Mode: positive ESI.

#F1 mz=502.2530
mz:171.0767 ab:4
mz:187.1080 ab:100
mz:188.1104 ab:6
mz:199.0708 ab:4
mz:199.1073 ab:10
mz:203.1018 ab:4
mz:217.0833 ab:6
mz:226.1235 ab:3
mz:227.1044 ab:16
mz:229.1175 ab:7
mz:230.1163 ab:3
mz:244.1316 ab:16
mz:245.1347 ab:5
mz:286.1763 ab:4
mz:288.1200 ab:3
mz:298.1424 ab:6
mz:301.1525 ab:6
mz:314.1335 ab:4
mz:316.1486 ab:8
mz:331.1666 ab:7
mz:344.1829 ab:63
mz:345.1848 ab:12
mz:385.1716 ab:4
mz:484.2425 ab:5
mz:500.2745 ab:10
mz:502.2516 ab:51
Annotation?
Formula candidates: C26H36N3O7+ (score 0.21, explains 92%). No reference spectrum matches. Elutes at 105 s.

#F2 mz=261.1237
mz:86.0960 ab:4 <C5H12N+>
mz:98.0621 ab:1
mz:107.0495 ab:4 <C7H7O+>
mz:120.0788 ab:2 <C8H10N+>
mz:129.1012 ab:3 <C6H13N2O+>
mz:130.0660 ab:2 <C9H8N+>
mz:130.0818 ab:1
mz:136.0774 ab:4 <C8H10NO+>
mz:147.1147 ab:1 <C11H15+>
mz:155.0829 ab:4 <C7H11N2O2+>
mz:157.1096 ab:2
mz:157.1347 ab:10
mz:170.0569 ab:1
mz:185.1283 ab:10
mz:188.0702 ab:9 <C11H10NO2+ (C3H7NO lost)>
mz:188.0949 ab:1
mz:189.0694 ab:2
mz:195.1129 ab:1 <C10H15N2O2+ (C4H2O lost)>
mz:205.0947 ab:5 <C11H13N2O2+ (C3H4O lost)>
mz:216.1111 ab:5
mz:226.1506 ab:1
mz:232.1117 ab:2
mz:233.1306 ab:4 <C13H17N2O2+ (CO lost)>
mz:243.1415 ab:1
mz:244.1069 ab:2
mz:244.1662 ab:9
mz:245.0945 ab:7 <C13H13N2O3+ (CH4 lost)>
mz:261.1234 ab:100 <C14H17N2O3+ (precursor)>
Best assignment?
Ion C14H17N2O3+, likely [M+H]+ of C14H16N2O3; structure open. Elutes at 108 s.
Structure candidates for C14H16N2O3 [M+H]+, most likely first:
- cyclo(tyrosyl-prolyl), O=C1NC(Cc2ccc(O)cc2)C(=O)N2CCCC12, p=16%
- none of these, p=84%

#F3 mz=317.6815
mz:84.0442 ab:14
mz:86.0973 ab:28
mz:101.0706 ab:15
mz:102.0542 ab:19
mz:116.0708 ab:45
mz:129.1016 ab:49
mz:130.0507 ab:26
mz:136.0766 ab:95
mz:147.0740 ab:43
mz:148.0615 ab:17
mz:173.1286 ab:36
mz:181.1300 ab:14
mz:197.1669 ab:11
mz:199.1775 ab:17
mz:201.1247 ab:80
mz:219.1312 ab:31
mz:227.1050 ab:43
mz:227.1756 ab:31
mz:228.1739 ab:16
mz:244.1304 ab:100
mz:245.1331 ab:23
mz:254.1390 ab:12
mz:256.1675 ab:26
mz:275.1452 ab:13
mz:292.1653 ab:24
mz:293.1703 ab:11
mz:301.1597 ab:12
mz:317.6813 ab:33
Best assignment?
Low-mass fragments fit 116.0708 C5H10NO2+, 102.0542 C4H8NO2+, 101.0706 C4H9N2O+, 86.0973 C5H12N+. No confident formula. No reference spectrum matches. Elutes at 109 s.

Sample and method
Organism or sample type: Staphylococcus warneri
Mass spectrometer: maXis
Material: bacterial culture supernatant extract
Medium: Tryptic Soy Broth
Extract: methanol
Setting: healthy human skin isolate
Study: Staphylococcus healthy skin isolates
